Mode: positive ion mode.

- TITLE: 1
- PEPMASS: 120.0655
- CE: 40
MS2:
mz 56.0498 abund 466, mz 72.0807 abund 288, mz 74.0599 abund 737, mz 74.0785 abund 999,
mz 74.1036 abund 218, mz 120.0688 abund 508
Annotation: Neutral losses: CH2O2 to 74.0599, CH2O2 + H2O to 56.0498. By mass alone: 74.0599 C3H8NO+, 72.0807 C4H10N+, 56.0498 C3H6N+. The spectrum may be mixed. It comes off at 2.1 min.

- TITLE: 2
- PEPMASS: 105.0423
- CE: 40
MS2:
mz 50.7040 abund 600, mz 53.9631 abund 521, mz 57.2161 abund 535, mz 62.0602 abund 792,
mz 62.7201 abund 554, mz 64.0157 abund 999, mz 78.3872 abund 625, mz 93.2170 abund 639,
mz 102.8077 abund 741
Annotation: Tentative composition C4H6N2Na+. Some main peaks are unassigned, so the spectrum may be mixed. It comes off at 4.8 min.

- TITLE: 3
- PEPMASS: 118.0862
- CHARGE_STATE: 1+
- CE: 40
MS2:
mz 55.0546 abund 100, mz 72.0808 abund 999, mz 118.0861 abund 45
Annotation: Composition C5H12NO2+; not identified further. Likely class: Carboxylic acids and derivatives. It comes off at 6.7 min.
Assigned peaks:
- 55.0546 C4H7+
- 72.0808 C4H10N+
- 118.0861 precursor

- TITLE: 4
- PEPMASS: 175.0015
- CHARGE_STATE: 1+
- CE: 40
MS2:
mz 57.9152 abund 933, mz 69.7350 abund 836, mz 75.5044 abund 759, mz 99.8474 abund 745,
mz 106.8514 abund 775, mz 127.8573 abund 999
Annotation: Tentative composition C5H4KN4O+. This ion alone may not settle the call. Some main peaks are unassigned, so the spectrum may be mixed. It comes off at 6.8 min.

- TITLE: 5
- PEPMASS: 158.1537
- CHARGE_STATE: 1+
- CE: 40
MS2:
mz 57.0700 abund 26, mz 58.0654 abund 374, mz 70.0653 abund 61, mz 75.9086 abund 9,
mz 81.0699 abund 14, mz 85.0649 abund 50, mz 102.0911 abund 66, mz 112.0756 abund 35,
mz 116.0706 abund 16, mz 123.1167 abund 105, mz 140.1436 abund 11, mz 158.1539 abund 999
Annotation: [M+H]+ of C9H19NO, probably 2,2,6,6-Tetramethyl-4-piperidinol, CC1(C)CC(O)CC(C)(C)N1. It comes off at 7.1 min.
Assigned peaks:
- 57.0700 C4H9+
- 58.0654 C3H8N+
- 70.0653 C4H8N+
- 85.0649 C5H9O+
- 102.0911 C5H12NO+
- 123.1167 C9H15+
- 158.1539 precursor
Structure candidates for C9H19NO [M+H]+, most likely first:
- 2,2,6,6-Tetramethyl-4-piperidinol, CC1(C)CC(O)CC(C)(C)N1, p=0.76
- something else, p=0.24

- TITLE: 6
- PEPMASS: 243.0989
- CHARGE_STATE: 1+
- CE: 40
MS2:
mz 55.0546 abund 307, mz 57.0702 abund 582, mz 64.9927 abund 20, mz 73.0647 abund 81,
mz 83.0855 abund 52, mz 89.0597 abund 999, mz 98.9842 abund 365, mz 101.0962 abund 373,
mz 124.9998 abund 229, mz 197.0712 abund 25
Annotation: Tentatively 2-(2-butoxyethoxy)ethyl dihydrogen phosphate, CCCCOCCOCCOP(=O)(O)O (C8H19O6P, [M+H]+). Likely class: Organic phosphoric acids and derivatives. It comes off at 7.5 min.
Assigned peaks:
- 55.0546 C4H7+
- 57.0702 C4H9+
- 73.0647 C4H9O+
- 83.0855 C6H11+
- 89.0597 C4H9O2+
- 98.9842 H4O4P+
- 101.0962 C6H13O+
- 124.9998 C2H6O4P+
Structure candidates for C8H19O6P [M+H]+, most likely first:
- 2-(2-butoxyethoxy)ethyl dihydrogen phosphate, CCCCOCCOCCOP(=O)(O)O, p=0.66
- something else, p=0.34

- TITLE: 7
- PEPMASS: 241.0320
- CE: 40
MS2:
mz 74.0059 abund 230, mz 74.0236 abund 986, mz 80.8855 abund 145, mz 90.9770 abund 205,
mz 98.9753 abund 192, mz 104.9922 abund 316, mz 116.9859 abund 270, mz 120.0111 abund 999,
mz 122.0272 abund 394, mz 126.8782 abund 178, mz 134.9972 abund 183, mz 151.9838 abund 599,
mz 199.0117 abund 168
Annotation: [M+H]+ of C6H12N2O4S2, probably Cystine, NC(CSSCC(N)C(=O)O)C(=O)O. Likely class: Carboxylic acids and derivatives. It comes off at 9.8 min.
Assigned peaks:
- 74.0059 C2H4NS+
- 74.0236 C2H4NO2+
- 98.9753 H3O4S+
- 120.0111 C3H6NO2S+
- 122.0272 C3H8NO2S+
- 151.9838 C3H6NO2S2+
Structure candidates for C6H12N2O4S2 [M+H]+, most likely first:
- Cystine, NC(CSSCC(N)C(=O)O)C(=O)O, p=0.80
- something else, p=0.20

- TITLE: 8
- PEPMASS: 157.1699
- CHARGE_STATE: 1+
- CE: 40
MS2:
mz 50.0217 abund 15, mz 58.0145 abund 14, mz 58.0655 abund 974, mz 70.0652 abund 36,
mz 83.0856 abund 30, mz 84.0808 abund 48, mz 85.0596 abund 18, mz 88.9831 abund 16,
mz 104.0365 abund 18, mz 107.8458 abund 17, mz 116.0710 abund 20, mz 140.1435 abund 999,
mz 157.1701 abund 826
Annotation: Tentatively 4-Amino-2,2,6,6-tetramethylpyridine, CC1(C)CC(N)CC(C)(C)N1 (C9H20N2, [M+H]+). It comes off at 12.9 min.
Assigned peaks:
- 58.0655 C3H8N+
- 84.0808 C5H10N+
- 140.1435 C9H18N+
- 157.1701 precursor
Structure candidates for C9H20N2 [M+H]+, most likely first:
- 4-Amino-2,2,6,6-tetramethylpyridine, CC1(C)CC(N)CC(C)(C)N1, p=0.52
- something else, p=0.48

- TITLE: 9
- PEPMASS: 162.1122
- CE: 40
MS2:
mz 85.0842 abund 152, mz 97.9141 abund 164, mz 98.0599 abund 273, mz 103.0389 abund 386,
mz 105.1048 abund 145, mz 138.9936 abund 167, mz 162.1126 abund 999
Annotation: Tentative composition C7H16NO3+. The spectrum may be mixed. It comes off at 13.7 min.
Assigned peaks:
- 98.0599 C5H8NO+
- 103.0389 C4H7O3+
- 162.1126 precursor

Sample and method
Organism: Mus musculus
Mass spectrometer: Thermo Q Exactive Orbitrap
Material: tumor interstitial fluid (pancreatic ductal adenocarcinoma)
Genotype: control (Arg1fl/fl)
Sample: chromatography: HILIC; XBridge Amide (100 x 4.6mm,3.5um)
Project: HPLC-MS-MS analysis amino acid levels in PDAC IF samples upon arginase inhibition
